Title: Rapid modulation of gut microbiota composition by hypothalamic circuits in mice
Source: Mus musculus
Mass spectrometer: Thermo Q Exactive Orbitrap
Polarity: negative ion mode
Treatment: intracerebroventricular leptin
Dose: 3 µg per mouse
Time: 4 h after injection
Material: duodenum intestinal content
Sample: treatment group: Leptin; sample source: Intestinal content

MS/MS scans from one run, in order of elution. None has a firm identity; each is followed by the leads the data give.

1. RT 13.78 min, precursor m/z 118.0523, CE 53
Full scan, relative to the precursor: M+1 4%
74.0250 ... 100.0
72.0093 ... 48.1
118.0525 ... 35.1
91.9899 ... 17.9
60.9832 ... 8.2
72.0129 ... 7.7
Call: Low-mass fragments fit 74.0250 C2H4NO2-, 72.0093 C2H2NO2-. Possible markers: 74.0250 (glycinate).

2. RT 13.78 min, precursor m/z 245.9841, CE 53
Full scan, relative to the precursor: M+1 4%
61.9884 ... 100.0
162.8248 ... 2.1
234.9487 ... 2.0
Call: Ranked ion formulas (unconfirmed): C4H9NO7PS-, score 0.16.

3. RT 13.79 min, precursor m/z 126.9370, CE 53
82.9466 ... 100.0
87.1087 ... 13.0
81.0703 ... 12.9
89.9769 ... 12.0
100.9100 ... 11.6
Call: Reads as inorganic or metal-containing ion.

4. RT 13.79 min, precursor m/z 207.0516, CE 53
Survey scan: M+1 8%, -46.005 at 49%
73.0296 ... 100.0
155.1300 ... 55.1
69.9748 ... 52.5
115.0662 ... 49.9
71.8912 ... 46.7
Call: Composition C7H11O7-; not identified further. A better scan would help confirm this. Some main peaks are unassigned, so the spectrum may be mixed.

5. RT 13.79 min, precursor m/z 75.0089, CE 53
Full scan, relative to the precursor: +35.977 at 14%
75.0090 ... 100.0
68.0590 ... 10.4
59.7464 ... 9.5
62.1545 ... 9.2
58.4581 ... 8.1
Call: Composition C2H3O3-; not identified further. A better scan would help confirm this.

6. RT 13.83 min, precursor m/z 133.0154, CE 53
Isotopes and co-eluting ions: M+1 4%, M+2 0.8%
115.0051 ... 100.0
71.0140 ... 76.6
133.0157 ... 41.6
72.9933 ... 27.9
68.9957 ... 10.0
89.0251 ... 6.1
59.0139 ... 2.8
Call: Ion formula probably C5HN4O-. A better scan would help confirm this.

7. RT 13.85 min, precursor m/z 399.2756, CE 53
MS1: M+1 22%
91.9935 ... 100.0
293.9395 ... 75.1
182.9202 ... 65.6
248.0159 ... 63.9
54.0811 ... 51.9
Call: Ion formula probably C22H39O6-. A better scan would help confirm this. Some main peaks are unassigned, so the spectrum may be mixed.

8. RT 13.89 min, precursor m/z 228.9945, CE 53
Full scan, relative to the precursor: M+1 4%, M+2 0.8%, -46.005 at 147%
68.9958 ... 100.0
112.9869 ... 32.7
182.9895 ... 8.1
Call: Composition C4H3F6O4-; not identified further. Class: Organooxygen compounds.
Peak formulas, by exact mass: 68.9958: CF3- | 182.9895: C3HF6O2-

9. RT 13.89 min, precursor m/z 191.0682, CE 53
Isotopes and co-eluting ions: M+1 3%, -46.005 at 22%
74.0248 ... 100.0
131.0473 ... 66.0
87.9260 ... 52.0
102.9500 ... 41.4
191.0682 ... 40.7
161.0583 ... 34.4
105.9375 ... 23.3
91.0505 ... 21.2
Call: Neutral losses: CH2O to 161.0583, C2H4O2 to 131.0473. Low-mass fragments fit 74.0248 C2H4NO2-. Possible markers: 74.0248 (glycinate).

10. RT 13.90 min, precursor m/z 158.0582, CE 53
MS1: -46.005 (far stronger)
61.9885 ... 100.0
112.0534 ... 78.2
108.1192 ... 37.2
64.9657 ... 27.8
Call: Ion formula probably C3H13NO4P-. A better scan would help confirm this.

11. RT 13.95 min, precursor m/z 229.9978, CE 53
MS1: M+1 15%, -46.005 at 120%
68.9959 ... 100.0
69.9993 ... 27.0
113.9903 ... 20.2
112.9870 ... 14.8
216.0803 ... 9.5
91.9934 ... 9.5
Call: Ion formula probably C4H3F6O4-. What was isolated is the M+1 isotope of that ion.

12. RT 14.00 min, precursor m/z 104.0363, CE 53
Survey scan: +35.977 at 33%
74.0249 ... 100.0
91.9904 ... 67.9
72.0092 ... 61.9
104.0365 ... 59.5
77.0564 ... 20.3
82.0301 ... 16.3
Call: Neutral losses: CH2O to 74.0249, CH4O to 72.0092. Low-mass fragments fit 74.0249 C2H4NO2-, 72.0092 C2H2NO2-. Possible markers: 74.0249 (glycinate).

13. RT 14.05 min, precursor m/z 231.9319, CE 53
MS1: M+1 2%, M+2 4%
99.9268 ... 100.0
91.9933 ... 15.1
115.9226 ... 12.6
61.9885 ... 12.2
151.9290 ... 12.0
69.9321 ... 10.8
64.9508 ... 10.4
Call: Reads as inorganic or metal-containing ion. A better scan would help confirm this.

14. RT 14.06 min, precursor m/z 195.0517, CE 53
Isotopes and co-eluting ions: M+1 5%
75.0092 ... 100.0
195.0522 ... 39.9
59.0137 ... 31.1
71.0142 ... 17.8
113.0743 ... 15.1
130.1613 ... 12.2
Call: [M-H]- of C6H12O7; probably Gluconic acid, O=C(O)C(O)C(O)C(O)C(O)CO or a near isomer. A better scan would help confirm this.
Chance of each structure for C6H12O7 [M-H]-: Gluconic acid, O=C(O)C(O)C(O)C(O)C(O)CO 75% | none of these 25%
Peak formulas, by exact mass: 59.0137: C2H3O2- | 71.0142: C3H3O2- | 75.0092: C2H3O3- | 195.0522: C6H11O7- (precursor)

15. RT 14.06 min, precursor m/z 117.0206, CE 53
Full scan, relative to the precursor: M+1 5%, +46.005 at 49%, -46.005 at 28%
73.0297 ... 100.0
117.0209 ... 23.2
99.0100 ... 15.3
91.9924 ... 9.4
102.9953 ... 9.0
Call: Ion formula probably C5HN4-. This ion alone may not settle the call.

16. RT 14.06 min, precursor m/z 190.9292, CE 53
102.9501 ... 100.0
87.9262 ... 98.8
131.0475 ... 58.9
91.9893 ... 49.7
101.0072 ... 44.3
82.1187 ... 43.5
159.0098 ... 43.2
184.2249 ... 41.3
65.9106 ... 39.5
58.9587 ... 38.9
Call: Reads as inorganic or metal-containing ion. A better scan would help confirm this. The spectrum may be mixed.

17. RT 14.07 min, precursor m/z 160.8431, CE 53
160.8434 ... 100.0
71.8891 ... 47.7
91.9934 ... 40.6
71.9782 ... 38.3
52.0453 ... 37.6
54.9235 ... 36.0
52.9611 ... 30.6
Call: Reads as inorganic or metal-containing ion. A better scan would help confirm this. The spectrum may be mixed.

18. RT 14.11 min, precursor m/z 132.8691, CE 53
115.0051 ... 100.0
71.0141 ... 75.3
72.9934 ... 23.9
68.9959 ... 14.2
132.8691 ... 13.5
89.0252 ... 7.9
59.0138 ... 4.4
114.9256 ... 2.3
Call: Unknown. The spectrum may be mixed.

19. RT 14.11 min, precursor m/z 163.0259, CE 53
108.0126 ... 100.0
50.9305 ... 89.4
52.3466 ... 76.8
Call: Ion formula probably C6H3N4O2-. A better scan would help confirm this. Some main peaks are unassigned, so the spectrum may be mixed. The spectrum may be mixed.

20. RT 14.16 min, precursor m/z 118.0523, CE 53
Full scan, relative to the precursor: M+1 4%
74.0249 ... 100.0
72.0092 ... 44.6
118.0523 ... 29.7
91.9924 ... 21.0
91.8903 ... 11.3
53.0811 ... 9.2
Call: Low-mass fragments fit 74.0249 C2H4NO2-, 72.0092 C2H2NO2-. Possible markers: 74.0249 (glycinate).

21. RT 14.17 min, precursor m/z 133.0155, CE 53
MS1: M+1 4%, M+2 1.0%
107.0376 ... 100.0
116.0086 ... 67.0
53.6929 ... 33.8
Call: Ion formula probably C5HN4O-. A better scan would help confirm this. Some main peaks are unassigned, so the spectrum may be mixed.

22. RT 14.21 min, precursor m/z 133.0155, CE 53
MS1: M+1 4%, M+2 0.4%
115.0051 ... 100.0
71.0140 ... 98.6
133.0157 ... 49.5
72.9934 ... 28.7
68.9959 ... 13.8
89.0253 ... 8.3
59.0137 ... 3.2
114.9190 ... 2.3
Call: Ion formula probably C5HN4O-. A better scan would help confirm this.

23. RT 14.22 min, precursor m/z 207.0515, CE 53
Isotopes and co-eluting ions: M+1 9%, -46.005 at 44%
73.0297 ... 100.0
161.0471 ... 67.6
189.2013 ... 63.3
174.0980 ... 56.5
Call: Composition C7H11O7-; not identified further. A better scan would help confirm this.

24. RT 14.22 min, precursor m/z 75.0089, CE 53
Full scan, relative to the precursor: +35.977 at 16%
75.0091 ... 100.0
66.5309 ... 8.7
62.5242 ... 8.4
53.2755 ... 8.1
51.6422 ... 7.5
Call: Composition C2H3O3-; not identified further. A better scan would help confirm this.

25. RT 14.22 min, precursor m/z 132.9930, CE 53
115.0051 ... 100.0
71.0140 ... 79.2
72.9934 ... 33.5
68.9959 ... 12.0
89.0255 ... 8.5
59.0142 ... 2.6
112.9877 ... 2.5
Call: Low-mass fragments fit 71.0140 C3H3O2-. The spectrum may be mixed.
